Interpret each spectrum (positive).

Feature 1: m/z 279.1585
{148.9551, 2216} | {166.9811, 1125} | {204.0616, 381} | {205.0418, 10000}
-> Ion formula probably C16H23O4+. Much of the strong signal is not assigned to this ion. Elutes at 11.8 min.

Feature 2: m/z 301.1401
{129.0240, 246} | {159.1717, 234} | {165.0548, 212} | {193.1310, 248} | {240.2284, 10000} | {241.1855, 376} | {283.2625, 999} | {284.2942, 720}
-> Ion formula C16H22NaO4+; adduct and structure open. A better scan would help confirm this. Elutes at 11.8 min.

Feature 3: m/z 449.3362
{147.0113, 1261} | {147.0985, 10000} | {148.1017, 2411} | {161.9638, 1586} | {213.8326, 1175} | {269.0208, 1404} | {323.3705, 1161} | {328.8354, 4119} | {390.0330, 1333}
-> Ion formula probably C26H45N2O4+. A better scan would help confirm this. Much of the strong signal is not assigned to this ion. Elutes at 11.9 min.

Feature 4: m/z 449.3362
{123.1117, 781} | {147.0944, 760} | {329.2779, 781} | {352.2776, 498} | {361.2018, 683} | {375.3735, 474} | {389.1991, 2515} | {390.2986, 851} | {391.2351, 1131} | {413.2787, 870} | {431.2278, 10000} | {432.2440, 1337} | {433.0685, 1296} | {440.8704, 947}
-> Ion formula probably C26H45N2O4+. A better scan would help confirm this. Much of the strong signal is not assigned to this ion. Elutes at 11.9 min.

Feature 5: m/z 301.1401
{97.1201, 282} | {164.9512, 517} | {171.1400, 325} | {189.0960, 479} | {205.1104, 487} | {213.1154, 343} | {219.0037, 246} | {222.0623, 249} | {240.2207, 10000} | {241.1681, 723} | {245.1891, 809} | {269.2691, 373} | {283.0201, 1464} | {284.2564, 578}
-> Ion formula probably C16H22NaO4+. A better scan would help confirm this. Elutes at 12.1 min.

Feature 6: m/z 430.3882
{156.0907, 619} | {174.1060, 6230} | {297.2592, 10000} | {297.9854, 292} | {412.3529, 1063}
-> Ion formula probably C25H52NO4+. Much of the strong signal is not assigned to this ion. Elutes at 12.1 min.

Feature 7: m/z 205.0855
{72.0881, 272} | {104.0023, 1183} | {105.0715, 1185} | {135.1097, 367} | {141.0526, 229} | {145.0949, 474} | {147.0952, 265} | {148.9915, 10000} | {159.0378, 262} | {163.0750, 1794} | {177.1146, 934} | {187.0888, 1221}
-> Ion formula probably C12H13O3+. A better scan would help confirm this. Much of the strong signal is not assigned to this ion. Elutes at 12.2 min.

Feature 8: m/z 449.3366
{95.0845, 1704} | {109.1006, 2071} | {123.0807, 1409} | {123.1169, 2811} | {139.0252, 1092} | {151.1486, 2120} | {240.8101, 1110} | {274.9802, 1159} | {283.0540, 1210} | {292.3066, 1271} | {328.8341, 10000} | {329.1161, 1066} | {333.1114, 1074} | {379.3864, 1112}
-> Small ions: 151.1486 C11H19+, 123.1169 C9H15+, 123.0807 C8H11O+, 109.1006 C8H13+. Elutes at 12.2 min.

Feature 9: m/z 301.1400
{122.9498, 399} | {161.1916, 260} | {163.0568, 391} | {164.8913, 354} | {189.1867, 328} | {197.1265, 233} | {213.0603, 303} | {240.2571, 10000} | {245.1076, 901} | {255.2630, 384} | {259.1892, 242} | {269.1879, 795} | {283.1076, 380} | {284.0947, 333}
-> Ion formula C16H22NaO4+; adduct and structure open. This ion alone may not settle the call. Elutes at 12.7 min.

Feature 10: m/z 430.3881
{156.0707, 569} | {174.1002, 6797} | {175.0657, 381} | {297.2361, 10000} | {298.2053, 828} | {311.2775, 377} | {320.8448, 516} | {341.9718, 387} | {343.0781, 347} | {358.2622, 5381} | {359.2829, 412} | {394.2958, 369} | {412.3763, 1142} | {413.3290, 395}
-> Ion formula probably C25H52NO4+. Much of the strong signal is not assigned to this ion. Elutes at 12.8 min.

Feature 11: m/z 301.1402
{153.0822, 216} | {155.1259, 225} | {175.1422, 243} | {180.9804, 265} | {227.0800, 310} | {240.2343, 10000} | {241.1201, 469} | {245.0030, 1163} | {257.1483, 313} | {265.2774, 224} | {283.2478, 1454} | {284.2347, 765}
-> Ion formula probably C16H22NaO4+. This ion alone may not settle the call. Elutes at 12.9 min.

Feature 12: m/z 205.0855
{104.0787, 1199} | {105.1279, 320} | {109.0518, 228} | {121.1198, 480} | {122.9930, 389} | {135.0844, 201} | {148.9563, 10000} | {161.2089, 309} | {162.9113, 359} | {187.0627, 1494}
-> Ion formula probably C12H13O3+. A better scan would help confirm this. Much of the strong signal is not assigned to this ion. Elutes at 12.9 min.

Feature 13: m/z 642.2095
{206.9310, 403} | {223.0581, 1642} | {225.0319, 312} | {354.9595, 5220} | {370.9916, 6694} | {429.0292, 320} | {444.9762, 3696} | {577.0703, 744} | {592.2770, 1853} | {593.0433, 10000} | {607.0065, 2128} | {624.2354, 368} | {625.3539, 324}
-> Likely siloxane background ion. A better scan would help confirm this. Elutes at 13.0 min.

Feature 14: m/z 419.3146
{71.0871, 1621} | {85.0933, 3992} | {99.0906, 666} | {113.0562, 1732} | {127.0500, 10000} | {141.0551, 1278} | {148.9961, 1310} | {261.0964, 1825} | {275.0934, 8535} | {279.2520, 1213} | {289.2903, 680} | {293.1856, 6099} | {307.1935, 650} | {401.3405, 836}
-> Ion formula C26H43O4+; adduct and structure open. A better scan would help confirm this. Much of the strong signal is not assigned to this ion. Elutes at 13.0 min.

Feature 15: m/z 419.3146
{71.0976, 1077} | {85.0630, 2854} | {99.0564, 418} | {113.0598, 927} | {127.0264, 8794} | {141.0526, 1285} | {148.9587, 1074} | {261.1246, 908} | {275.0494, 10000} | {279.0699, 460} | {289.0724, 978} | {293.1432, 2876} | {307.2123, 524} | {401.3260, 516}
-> Ion formula C26H43O4+; adduct and structure open. A better scan would help confirm this. Much of the strong signal is not assigned to this ion. Elutes at 13.2 min.

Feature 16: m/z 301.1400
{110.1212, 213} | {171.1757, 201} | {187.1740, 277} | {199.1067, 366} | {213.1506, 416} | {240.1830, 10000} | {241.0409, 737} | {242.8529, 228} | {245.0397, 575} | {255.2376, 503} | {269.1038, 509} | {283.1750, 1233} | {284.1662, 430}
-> Ion formula C16H22NaO4+; adduct and structure open. This ion alone may not settle the call. Elutes at 13.2 min.

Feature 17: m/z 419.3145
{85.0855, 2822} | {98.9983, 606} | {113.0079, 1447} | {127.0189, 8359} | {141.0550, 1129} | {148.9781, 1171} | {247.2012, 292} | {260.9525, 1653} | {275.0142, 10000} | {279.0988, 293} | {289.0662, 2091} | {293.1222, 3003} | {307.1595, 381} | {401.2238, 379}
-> Ion formula C26H43O4+; adduct and structure open. A better scan would help confirm this. Much of the strong signal is not assigned to this ion. Elutes at 13.4 min.

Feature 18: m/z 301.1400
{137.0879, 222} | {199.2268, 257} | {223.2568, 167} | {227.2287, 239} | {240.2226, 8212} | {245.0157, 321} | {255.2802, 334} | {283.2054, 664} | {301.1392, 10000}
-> Ion formula C16H22NaO4+; adduct and structure open. This ion alone may not settle the call. Elutes at 13.4 min.

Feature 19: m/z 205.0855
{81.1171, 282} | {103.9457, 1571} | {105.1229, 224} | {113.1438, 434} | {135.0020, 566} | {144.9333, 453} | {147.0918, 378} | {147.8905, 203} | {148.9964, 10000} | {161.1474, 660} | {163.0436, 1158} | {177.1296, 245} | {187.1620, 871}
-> Ion formula probably C12H13O3+. A better scan would help confirm this. Much of the strong signal is not assigned to this ion. Elutes at 13.4 min.

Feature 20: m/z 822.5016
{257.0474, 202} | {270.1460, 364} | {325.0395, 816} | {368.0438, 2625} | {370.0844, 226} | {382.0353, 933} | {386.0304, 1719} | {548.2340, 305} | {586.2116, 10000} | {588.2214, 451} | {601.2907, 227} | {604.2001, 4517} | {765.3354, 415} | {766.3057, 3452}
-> Ion formula probably C48H69N3NaO7+. A better scan would help confirm this. Much of the strong signal is not assigned to this ion. Elutes at 13.5 min.

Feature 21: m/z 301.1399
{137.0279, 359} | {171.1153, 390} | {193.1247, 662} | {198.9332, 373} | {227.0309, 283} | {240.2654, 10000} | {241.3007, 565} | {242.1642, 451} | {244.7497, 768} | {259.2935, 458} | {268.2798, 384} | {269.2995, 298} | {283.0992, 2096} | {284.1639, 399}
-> Ion formula C16H22NaO4+; adduct and structure open. This ion alone may not settle the call. Elutes at 13.6 min.

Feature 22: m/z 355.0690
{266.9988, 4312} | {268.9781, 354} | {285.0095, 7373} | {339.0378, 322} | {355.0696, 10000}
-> Likely siloxane background ion. Elutes at 13.6 min.

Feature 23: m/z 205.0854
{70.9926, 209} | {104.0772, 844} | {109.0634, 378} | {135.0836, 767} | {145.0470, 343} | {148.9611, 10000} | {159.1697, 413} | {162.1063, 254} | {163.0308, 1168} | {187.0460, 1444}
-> Ion formula C12H13O3+; adduct and structure open. A better scan would help confirm this. Much of the strong signal is not assigned to this ion. Elutes at 13.7 min.

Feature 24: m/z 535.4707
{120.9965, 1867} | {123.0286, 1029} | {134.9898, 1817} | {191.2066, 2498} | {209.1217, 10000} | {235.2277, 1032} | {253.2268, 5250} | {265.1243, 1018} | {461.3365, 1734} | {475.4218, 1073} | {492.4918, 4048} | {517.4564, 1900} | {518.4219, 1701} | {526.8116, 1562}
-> Ion formula C34H63O4+; adduct and structure open. A better scan would help confirm this. Much of the strong signal is not assigned to this ion. Elutes at 13.8 min.

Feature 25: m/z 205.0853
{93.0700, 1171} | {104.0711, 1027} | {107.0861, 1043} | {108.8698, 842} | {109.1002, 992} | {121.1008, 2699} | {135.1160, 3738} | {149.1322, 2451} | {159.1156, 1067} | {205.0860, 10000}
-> Ion formula C12H13O3+; adduct and structure open. A better scan would help confirm this. Elutes at 13.9 min.

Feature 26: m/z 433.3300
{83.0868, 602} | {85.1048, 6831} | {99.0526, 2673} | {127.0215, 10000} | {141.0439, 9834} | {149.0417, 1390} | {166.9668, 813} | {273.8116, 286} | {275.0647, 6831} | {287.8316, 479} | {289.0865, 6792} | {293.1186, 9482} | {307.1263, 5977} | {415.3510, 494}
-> Ion formula probably C27H45O4+. A better scan would help confirm this. Much of the strong signal is not assigned to this ion. Elutes at 14.0 min.

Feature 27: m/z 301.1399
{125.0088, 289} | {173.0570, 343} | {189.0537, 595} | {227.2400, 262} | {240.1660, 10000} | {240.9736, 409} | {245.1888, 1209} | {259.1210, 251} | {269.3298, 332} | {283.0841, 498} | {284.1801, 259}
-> Ion formula C16H22NaO4+; adduct and structure open. This ion alone may not settle the call. Elutes at 14.0 min.

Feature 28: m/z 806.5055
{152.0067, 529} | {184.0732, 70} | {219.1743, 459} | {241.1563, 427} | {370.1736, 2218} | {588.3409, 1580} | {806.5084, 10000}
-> Tentatively CC(C)Cc1cc(Cn2c(=O)n(Cc3cc(CC(C)C)c(O)c(C(C)(C)C)c3)c(=O)n(Cc3cc(CC(C)C)c(O)c(C(C)(C)C)c3)c2=O)cc(C(C)(C)C)c1O or a related isomer (C48H69N3O6, [M+Na]+). Elutes at 14.1 min.
Peak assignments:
  806.5084 precursor
  370.1736 C18H25N3NaO4+
  241.1563 C15H22NaO+
  219.1743 C15H23O+
  152.0067 C3H3N3NaO3+
Chance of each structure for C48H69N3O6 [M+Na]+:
  Irganox 3114, CC(C)(C)c1cc(Cn2c(=O)n(Cc3cc(C(C)(C)C)c(O)c(C(C)(C)C)c3)c(=O)n(Cc3cc(C(C)(C)C)c(O)c(C(C)(C)C)c3)c2=O)cc(C(C)(C)C)c1O: 0.30
  CC(C)Cc1cc(Cn2c(=O)n(Cc3cc(CC(C)C)c(O)c(C(C)(C)C)c3)c(=O)n(Cc3cc(CC(C)C)c(O)c(C(C)(C)C)c3)c2=O)cc(C(C)(C)C)c1O: 0.03
  something else: 0.67

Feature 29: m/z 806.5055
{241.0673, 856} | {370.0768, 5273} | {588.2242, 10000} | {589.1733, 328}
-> Ion formula probably C48H69N3NaO6+. A better scan would help confirm this. Elutes at 14.1 min.

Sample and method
Instrument: LTQ Velos ETD
Method: lipidomics LC-MS/MS positive mode
Run type: pooled QC
Title: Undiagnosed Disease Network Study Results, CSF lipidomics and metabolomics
